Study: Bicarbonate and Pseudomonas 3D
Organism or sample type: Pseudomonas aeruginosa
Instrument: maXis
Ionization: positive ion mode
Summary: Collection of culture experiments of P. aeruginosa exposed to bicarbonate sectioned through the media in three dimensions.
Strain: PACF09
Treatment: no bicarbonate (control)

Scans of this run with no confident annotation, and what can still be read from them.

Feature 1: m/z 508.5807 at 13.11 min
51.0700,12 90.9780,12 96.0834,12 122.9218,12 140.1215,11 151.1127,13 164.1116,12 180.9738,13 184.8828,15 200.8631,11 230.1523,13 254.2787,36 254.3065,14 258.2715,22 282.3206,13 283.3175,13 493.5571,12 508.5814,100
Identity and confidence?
Ion formula probably C35H74N+. This scan alone may not settle the call. Much of the strong signal is not assigned to this ion.

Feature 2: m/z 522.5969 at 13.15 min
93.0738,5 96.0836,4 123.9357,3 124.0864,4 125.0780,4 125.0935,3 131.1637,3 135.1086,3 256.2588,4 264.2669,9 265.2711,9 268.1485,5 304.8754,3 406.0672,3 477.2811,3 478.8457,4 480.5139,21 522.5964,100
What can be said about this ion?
Ion formula probably C36H76N+.

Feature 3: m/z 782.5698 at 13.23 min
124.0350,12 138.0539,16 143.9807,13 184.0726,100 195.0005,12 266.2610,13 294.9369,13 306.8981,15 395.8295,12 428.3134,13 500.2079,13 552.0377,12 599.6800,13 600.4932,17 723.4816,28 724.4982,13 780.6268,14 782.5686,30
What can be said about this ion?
Probably PC 36:4, C44H80NO8P, as [M+H]+.

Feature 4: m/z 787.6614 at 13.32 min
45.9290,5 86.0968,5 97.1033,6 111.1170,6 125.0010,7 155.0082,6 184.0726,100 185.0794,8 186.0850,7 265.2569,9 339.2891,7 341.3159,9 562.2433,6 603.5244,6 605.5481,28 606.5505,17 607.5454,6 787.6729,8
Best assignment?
Low-mass fragments fit 111.1170 C8H15+, 86.0968 C5H12N+.

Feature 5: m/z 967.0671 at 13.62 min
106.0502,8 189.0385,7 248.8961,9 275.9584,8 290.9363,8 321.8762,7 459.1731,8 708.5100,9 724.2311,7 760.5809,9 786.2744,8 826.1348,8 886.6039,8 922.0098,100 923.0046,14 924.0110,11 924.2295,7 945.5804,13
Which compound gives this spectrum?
Losses from the precursor: C2H7N to 922.0098. Low-mass fragments fit 106.0502 C3H8NO3+.
